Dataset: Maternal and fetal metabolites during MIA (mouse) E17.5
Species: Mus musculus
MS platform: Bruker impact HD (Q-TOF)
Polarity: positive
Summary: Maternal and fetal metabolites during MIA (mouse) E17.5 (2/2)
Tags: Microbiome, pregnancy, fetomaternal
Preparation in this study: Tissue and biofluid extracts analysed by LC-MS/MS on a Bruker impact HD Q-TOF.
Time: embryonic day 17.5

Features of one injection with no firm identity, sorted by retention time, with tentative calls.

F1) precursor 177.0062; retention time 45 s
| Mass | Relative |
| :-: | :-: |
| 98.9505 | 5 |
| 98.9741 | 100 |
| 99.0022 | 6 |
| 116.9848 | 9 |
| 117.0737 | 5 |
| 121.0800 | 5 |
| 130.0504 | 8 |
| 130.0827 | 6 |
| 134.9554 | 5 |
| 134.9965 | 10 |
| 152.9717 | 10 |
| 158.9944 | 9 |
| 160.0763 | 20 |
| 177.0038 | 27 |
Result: Likely inorganic or metal-containing ion. This scan alone may not settle the call.

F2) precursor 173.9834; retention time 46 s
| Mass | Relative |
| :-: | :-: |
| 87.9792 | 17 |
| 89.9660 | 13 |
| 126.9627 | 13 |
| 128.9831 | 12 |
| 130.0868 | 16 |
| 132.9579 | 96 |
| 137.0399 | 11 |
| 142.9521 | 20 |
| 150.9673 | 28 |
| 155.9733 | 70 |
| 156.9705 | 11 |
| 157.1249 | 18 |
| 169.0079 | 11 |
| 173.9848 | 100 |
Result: Likely inorganic or metal-containing ion.

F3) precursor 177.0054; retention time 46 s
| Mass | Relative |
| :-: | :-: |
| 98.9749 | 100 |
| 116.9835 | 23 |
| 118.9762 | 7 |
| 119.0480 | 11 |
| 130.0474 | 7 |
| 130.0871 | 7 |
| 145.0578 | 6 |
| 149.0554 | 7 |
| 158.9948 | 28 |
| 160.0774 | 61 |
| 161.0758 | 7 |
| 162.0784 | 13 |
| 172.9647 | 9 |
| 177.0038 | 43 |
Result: Mass differences fit H2O to 158.9948, C2H4O2 to 116.9835. No formula scored well. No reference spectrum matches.

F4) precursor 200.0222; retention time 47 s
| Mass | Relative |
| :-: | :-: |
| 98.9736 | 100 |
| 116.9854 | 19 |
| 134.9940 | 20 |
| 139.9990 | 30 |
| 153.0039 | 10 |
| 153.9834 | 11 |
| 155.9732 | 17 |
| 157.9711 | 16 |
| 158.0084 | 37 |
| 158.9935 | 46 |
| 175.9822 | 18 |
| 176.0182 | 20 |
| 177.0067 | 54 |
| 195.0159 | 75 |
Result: Reads as calcium adduct ion (CaC6H10NO4+).

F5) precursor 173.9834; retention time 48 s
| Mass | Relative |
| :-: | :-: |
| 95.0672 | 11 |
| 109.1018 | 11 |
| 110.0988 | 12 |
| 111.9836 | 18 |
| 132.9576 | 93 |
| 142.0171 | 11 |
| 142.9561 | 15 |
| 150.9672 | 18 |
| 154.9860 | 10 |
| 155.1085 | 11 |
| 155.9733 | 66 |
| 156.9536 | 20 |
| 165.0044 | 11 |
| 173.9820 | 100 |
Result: Likely inorganic or metal-containing ion. This scan alone may not settle the call.

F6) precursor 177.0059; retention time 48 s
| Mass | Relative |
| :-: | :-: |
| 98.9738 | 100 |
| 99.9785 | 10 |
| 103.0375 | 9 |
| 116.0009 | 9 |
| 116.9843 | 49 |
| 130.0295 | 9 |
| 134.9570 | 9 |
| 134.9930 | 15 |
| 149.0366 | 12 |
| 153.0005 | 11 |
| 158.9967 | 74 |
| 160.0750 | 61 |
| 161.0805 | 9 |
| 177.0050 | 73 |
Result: Likely inorganic or metal-containing ion. This scan alone may not settle the call.

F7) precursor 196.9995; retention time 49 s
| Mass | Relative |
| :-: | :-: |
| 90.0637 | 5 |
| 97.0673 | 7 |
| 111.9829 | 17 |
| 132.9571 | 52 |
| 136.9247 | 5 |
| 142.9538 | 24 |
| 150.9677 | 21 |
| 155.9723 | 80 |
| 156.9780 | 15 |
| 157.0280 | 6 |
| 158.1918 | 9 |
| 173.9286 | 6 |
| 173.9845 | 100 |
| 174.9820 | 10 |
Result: Likely inorganic or metal-containing ion.

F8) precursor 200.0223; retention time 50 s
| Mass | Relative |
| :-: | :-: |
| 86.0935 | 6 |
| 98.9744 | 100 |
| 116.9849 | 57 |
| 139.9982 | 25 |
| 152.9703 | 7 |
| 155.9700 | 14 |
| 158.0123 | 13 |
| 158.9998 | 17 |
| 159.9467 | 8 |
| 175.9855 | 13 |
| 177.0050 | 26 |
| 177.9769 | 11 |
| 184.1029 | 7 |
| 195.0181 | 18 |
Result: Reads as calcium adduct ion (CaC6H10NO4+).

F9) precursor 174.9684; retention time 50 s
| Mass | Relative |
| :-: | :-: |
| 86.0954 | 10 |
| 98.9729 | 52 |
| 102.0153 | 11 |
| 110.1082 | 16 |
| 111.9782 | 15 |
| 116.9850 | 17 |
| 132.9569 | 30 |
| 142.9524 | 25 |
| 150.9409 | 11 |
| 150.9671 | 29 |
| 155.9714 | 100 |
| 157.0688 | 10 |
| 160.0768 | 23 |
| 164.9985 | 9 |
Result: Likely inorganic or metal-containing ion.

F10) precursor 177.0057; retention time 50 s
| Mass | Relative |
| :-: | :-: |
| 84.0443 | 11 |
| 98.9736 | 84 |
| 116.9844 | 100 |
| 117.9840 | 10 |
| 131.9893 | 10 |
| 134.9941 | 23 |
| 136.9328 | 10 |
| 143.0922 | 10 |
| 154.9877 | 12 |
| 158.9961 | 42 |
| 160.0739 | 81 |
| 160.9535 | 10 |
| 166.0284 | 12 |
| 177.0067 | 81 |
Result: Likely inorganic or metal-containing ion. This scan alone may not settle the call.

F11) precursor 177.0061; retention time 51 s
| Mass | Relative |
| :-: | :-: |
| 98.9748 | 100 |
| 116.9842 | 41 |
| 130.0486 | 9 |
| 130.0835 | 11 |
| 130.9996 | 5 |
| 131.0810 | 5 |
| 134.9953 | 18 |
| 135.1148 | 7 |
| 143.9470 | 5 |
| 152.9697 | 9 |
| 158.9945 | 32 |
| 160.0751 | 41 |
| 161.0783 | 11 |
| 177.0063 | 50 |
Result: Mass differences fit H2O to 158.9945, C2H2O to 134.9953, C2H4O2 to 116.9842. No formula scored well. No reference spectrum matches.

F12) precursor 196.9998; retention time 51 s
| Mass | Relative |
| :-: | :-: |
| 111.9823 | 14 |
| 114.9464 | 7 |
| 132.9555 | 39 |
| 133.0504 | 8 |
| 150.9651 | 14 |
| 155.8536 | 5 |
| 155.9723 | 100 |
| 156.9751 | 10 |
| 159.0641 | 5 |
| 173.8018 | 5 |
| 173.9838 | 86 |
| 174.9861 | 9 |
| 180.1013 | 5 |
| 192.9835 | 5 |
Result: Likely inorganic or metal-containing ion.

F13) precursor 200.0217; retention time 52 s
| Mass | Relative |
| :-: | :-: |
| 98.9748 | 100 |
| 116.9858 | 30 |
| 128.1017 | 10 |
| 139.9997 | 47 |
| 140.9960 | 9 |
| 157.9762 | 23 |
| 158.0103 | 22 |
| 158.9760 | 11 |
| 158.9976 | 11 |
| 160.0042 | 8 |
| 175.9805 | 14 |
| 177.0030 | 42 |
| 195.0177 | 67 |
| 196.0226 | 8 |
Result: Reads as calcium adduct ion (CaC6H10NO4+).

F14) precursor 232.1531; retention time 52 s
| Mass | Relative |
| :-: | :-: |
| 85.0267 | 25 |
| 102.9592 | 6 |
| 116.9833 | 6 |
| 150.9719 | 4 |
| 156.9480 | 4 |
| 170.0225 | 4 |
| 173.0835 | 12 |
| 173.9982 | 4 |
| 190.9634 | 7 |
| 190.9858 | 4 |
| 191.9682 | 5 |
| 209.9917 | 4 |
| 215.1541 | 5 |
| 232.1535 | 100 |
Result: The ion is C11H22NO4+. This scan alone may not settle the call.

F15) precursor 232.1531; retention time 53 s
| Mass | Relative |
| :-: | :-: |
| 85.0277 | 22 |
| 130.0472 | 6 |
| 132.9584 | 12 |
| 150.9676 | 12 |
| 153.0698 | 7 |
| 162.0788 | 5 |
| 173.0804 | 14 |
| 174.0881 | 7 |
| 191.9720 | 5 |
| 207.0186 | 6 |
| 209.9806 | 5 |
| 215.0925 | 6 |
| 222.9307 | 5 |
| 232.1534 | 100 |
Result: Best ion formula, uncertain: C11H22NO4+.

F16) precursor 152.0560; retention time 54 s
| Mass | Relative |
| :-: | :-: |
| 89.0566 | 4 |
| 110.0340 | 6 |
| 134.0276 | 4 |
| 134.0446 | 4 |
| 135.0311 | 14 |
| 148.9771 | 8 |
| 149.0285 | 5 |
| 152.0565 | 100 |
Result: Mass differences fit H2O to 134.0446. The ion is C5H6N5O+.

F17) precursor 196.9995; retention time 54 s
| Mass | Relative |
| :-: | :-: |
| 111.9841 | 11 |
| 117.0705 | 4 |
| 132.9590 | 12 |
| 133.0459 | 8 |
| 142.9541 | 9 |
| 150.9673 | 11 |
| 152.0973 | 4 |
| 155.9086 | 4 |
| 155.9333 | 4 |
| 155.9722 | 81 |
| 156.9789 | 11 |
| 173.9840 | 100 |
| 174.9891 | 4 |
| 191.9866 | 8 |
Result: Likely inorganic or metal-containing ion.

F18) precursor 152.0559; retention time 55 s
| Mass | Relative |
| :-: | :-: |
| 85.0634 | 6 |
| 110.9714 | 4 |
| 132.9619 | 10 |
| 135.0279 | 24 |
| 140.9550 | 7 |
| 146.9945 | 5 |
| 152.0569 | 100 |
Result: Mass differences fit NH3 to 135.0279. The ion is C5H6N5O+. This scan alone may not settle the call.

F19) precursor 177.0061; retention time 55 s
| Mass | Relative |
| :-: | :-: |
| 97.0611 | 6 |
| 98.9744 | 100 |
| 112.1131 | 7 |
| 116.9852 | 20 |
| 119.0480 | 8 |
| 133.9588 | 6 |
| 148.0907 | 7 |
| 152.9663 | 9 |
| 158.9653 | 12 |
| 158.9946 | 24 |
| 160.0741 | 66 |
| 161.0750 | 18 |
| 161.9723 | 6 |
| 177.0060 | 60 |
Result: Likely inorganic or metal-containing ion. This scan alone may not settle the call.

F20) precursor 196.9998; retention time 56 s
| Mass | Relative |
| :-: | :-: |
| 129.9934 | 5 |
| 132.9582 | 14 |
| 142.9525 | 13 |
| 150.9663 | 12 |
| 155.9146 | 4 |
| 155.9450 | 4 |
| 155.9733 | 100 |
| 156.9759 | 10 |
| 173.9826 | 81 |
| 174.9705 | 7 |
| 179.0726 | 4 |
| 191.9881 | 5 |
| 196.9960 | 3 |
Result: Likely inorganic or metal-containing ion.

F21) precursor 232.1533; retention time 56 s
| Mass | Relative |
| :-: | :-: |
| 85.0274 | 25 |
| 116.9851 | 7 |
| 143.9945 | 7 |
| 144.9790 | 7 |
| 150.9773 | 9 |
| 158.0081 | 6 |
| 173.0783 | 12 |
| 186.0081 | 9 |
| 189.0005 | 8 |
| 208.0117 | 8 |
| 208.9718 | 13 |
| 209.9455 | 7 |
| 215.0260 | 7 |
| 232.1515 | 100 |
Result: Mass differences fit C3H9N to 173.0783. Best ion formula, uncertain: C11H22NO4+.

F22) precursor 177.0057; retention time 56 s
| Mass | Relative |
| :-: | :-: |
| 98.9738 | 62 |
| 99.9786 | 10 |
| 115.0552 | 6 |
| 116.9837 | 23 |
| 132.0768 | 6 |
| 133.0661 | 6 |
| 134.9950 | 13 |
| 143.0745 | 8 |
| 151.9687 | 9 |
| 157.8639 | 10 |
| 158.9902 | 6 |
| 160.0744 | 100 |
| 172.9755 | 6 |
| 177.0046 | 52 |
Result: Likely inorganic or metal-containing ion. This scan alone may not settle the call.

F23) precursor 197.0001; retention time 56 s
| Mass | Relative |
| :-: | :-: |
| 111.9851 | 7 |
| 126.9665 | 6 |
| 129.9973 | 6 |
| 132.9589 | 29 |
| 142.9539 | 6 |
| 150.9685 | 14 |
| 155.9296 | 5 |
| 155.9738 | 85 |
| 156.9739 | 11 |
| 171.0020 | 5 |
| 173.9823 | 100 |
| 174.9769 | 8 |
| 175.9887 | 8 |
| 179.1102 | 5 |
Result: Likely inorganic or metal-containing ion.

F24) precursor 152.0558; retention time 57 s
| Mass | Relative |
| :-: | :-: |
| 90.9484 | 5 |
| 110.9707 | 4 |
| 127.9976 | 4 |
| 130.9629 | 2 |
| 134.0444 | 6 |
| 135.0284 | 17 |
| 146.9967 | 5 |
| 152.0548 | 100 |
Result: Mass differences fit NH3 to 135.0284, H2O to 134.0444. The ion is C5H6N5O+. This scan alone may not settle the call.

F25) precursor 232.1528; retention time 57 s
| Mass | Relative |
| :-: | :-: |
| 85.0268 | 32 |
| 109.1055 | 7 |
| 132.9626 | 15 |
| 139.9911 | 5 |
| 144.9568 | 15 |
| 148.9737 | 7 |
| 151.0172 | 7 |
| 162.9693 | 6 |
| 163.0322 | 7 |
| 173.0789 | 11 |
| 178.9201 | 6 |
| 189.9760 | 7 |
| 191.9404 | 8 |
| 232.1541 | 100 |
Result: Mass differences fit C3H9N to 173.0789. Best ion formula, uncertain: C11H22NO4+. This scan alone may not settle the call.

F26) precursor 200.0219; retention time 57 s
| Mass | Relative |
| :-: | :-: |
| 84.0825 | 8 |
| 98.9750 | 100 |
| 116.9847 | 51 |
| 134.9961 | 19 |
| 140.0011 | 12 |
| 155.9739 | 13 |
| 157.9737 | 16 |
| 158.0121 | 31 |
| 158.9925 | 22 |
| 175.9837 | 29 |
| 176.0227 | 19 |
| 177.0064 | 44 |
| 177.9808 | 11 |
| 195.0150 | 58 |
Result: Reads as calcium adduct ion (CaC6H10NO4+).

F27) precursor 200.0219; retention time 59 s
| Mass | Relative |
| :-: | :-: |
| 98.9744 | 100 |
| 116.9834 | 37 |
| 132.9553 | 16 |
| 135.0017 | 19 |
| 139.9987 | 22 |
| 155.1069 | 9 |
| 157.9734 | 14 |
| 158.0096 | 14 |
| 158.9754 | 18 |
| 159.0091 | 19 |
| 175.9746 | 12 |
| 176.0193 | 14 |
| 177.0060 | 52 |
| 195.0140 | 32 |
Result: Reads as calcium adduct ion (CaC6H10NO4+). This scan alone may not settle the call.

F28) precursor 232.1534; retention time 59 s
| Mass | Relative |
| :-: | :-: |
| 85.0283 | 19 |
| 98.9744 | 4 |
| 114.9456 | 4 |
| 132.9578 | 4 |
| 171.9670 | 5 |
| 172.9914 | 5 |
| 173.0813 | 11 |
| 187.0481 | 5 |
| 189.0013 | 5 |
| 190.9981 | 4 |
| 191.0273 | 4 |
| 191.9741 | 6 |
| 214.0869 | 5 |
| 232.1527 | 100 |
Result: Best ion formula, uncertain: C11H22NO4+.

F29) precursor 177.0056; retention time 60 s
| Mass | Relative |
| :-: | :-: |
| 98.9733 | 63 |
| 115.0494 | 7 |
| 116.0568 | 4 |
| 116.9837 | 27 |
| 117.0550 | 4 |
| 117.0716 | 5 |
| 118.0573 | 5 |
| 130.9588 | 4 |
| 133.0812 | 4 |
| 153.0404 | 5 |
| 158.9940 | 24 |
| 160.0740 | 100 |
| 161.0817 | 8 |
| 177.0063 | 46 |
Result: Likely inorganic or metal-containing ion. This scan alone may not settle the call.
